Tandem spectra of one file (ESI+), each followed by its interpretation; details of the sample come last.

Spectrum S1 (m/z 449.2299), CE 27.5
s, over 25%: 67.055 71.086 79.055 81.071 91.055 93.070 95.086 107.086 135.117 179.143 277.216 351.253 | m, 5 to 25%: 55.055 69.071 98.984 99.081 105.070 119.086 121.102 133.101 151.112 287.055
Tentatively the lipid LPA 18:3;O (C21H37O8P, [M+H]+).
Assigned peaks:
55.055: C4H7+
67.055: C5H7+
69.071: C5H9+
71.086: C5H11+
79.055: C6H7+
81.071: C6H9+
91.055: C7H7+
93.070: C7H9+
95.086: C7H11+
98.984: H4O4P+
99.081: C6H11O+
105.070: C8H9+
107.086: C8H11+
119.086: C9H11+
121.102: C9H13+
133.101: C10H13+
135.117: C10H15+
151.112: C10H15O+
179.143: C12H19O+
277.216: C18H29O2+
351.253: C21H35O4+ (H3PO4 lost)

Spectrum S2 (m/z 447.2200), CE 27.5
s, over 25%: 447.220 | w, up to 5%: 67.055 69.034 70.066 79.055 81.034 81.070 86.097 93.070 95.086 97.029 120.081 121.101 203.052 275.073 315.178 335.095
Losses from the precursor: C5H8O4 to 315.178. Small ions: 121.101 C9H13+, 120.081 C8H10N+, 97.029 C5H5O2+, 95.086 C7H11+, 93.070 C7H9+, 86.097 C5H12N+, 81.070 C6H9+, 81.034 C5H5O+, 79.055 C6H7+. Often a marker: 120.081 (phenylalanine immonium), 86.097 (leucine or isoleucine immonium); isomers are possible.

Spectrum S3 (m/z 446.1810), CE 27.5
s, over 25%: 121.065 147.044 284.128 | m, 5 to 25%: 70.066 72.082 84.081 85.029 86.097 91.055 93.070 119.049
[M+H]+ of C23H27NO8; a weak lead is O=C(C=Cc1ccc(OC2OC(CO)C(O)C(O)C2O)cc1)NCCc1ccc(O)cc1 or something close to it. Likely class: Organooxygen compounds.
Assigned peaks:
70.066: C4H8N+
72.082: C4H10N+
84.081: C5H10N+
85.029: C4H5O2+
86.097: C5H12N+
91.055: C7H7+
93.070: C7H9+
119.049: C8H7O+
121.065: C8H9O+
147.044: C9H7O2+
284.128: C17H18NO3+
Possible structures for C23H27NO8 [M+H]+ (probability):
O=C(C=Cc1ccc(O)cc1)NCCc1ccc(OC2OC(CO)C(O)C(O)C2O)cc1: 30%
O=C(C=Cc1ccc(OC2OC(CO)C(O)C(O)C2O)cc1)NCCc1ccc(O)cc1: 30%
other: 40%

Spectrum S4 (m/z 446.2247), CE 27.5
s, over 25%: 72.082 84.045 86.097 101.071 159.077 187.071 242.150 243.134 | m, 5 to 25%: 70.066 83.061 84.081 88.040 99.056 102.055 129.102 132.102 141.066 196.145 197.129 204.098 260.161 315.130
C18H32N5O8+; most likely C18H31N5O8 as [M+H]+. No structure assigned.
Assigned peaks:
70.066: C4H8N+
72.082: C4H10N+
83.061: C4H7N2+
84.045: C4H6NO+
84.081: C5H10N+
86.097: C5H12N+
88.040: C3H6NO2+
99.056: C4H7N2O+
101.071: C4H9N2O+
102.055: C4H8NO2+
129.102: C6H13N2O+
132.102: C6H14NO2+
141.066: C6H9N2O2+
159.077: C6H11N2O3+
187.071: C7H11N2O4+
196.145: C10H18N3O+
197.129: C10H17N2O2+
204.098: C7H14N3O4+
242.150: C11H20N3O3+
243.134: C11H19N2O4+
260.161: C11H22N3O4+
315.130: C12H19N4O6+

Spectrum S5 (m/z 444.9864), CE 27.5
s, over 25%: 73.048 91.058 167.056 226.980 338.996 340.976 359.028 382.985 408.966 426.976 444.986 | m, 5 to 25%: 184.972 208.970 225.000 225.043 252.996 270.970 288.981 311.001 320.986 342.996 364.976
Losses from the precursor: H2O to 426.976, 2 H2O to 408.966.

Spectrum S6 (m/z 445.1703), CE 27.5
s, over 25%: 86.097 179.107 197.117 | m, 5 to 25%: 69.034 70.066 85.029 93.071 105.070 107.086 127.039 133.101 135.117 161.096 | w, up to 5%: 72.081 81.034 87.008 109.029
Small ions: 135.117 C10H15+, 133.101 C10H13+, 127.039 C6H7O3+, 107.086 C8H11+, 105.070 C8H9+, 86.097 C5H12N+. Often a marker: 86.097 (leucine or isoleucine immonium); isomers are possible.

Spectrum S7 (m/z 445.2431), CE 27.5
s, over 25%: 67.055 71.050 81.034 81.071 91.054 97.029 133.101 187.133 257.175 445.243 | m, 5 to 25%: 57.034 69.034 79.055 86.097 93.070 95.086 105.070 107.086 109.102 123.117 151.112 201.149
Small ions: 151.112 C10H15O+, 133.101 C10H13+, 123.117 C9H15+, 109.102 C8H13+, 107.086 C8H11+, 105.070 C8H9+, 97.029 C5H5O2+, 95.086 C7H11+, 93.070 C7H9+, 91.054 C7H7+, 86.097 C5H12N+. Often a marker: 91.054 (benzyl or tropylium), 86.097 (leucine or isoleucine immonium); isomers are possible.

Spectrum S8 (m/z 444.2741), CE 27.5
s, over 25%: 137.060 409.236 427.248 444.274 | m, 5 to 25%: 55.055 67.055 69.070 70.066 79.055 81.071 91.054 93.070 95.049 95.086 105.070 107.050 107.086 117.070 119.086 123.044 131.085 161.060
Tentative composition C26H38NO5+.
Assigned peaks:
55.055: C4H7+
67.055: C5H7+
69.070: C5H9+
70.066: C4H8N+
79.055: C6H7+
81.071: C6H9+
91.054: C7H7+
93.070: C7H9+
95.049: C6H7O+
95.086: C7H11+
105.070: C8H9+
107.050: C7H7O+
107.086: C8H11+
117.070: C9H9+
119.086: C9H11+
123.044: C7H7O2+
131.085: C10H11+
137.060: C8H9O2+
161.060: C10H9O2+
427.248: C26H35O5+ (NH3 lost)
444.274: precursor

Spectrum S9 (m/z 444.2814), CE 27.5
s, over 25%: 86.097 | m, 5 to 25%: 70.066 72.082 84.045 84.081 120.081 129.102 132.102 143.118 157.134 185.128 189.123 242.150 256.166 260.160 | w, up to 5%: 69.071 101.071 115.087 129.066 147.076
Tentative composition C20H38N5O6+.
Assigned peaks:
69.071: C5H9+
70.066: C4H8N+
72.082: C4H10N+
84.045: C4H6NO+
84.081: C5H10N+
86.097: C5H12N+
101.071: C4H9N2O+
115.087: C5H11N2O+
120.081: C8H10N+
129.066: C5H9N2O2+
129.102: C6H13N2O+
132.102: C6H14NO2+
143.118: C7H15N2O+
147.076: C5H11N2O3+
157.134: C8H17N2O+
185.128: C9H17N2O2+
189.123: C8H17N2O3+
242.150: C11H20N3O3+
256.166: C12H22N3O3+
260.160: C11H22N3O4+

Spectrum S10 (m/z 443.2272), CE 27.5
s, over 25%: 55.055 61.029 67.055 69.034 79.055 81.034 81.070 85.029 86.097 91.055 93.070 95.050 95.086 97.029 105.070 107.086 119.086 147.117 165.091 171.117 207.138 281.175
Losses from the precursor: C6H10O5 to 281.175. Small ions: 171.117 C13H15+, 147.117 C11H15+, 119.086 C9H11+, 107.086 C8H11+, 105.070 C8H9+, 97.029 C5H5O2+, 95.086 C7H11+, 95.050 C6H7O+, 93.070 C7H9+, 91.055 C7H7+, 86.097 C5H12N+, 85.029 C4H5O2+, 81.070 C6H9+. Often a marker: 91.055 (benzyl or tropylium), 86.097 (leucine or isoleucine immonium); isomers are possible.

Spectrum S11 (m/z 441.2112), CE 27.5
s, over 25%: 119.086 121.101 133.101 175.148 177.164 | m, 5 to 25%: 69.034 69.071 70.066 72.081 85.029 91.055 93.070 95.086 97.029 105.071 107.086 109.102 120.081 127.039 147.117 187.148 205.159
Small ions: 147.117 C11H15+, 133.101 C10H13+, 127.039 C6H7O3+, 121.101 C9H13+, 120.081 C8H10N+, 119.086 C9H11+, 109.102 C8H13+, 107.086 C8H11+, 105.071 C8H9+, 97.029 C5H5O2+, 95.086 C7H11+, 93.070 C7H9+.

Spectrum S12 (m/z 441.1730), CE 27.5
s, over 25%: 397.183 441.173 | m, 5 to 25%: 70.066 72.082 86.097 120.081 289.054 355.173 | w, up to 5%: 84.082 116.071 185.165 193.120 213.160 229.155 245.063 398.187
Tentative composition C23H23F2N4O3+.
Assigned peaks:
70.066: C4H8N+
72.082: C4H10N+
84.082: C5H10N+
86.097: C5H12N+
116.071: C5H10NO2+
120.081: C8H10N+
245.063: C12H7F2N4+
289.054: C13H7F2N4O2+
355.173: C20H21F2N4+ (C3H2O3 lost)
397.183: C22H23F2N4O+ (CO2 lost)
441.173: precursor

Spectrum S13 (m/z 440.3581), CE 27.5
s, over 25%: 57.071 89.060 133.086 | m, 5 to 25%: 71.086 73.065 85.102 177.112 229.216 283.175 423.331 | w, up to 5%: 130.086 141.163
[M+NH4]+ of C22H46O7; a weak lead is CCCCCCCCCCOCCOCCOCCOCCOCCOCCO or something close to it. Likely class: Organooxygen compounds.
Assigned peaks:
57.071: C4H9+
71.086: C5H11+
73.065: C4H9O+
85.102: C6H13+
89.060: C4H9O2+
133.086: C6H13O3+
141.163: C10H21+
177.112: C8H17O4+
229.216: C14H29O2+
283.175: C12H27O7+
423.331: C22H47O7+ (NH3 lost)
Possible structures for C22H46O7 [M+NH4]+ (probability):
CCCCCCCCCCOCCOCCOCCOCCOCCOCCO: 64%
CC(C)CCCCCCCOCCOCCOCCOCCOCCOCCO: 6%
other: 30%

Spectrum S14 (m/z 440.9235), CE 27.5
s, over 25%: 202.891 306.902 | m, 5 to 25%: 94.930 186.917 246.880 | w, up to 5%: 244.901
Reads as inorganic or metal-containing ion.

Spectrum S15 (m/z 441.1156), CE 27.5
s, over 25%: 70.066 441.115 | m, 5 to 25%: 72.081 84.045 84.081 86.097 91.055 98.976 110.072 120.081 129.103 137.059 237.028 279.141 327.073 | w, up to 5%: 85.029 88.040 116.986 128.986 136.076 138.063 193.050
Small ions: 136.076 C8H10NO+, 129.103 C6H13N2O+, 120.081 C8H10N+, 91.055 C7H7+, 88.040 C3H6NO2+, 86.097 C5H12N+, 85.029 C4H5O2+, 84.081 C5H10N+. Often a marker: 120.081 (phenylalanine immonium), 91.055 (benzyl or tropylium), 86.097 (leucine or isoleucine immonium); isomers are possible.

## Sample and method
Source given for the study: Portulaca oleracea
MS platform: Q Exactive
Dataset: Reference metabolome of Portulaca oleracea, several tissues, redundant spectra removed
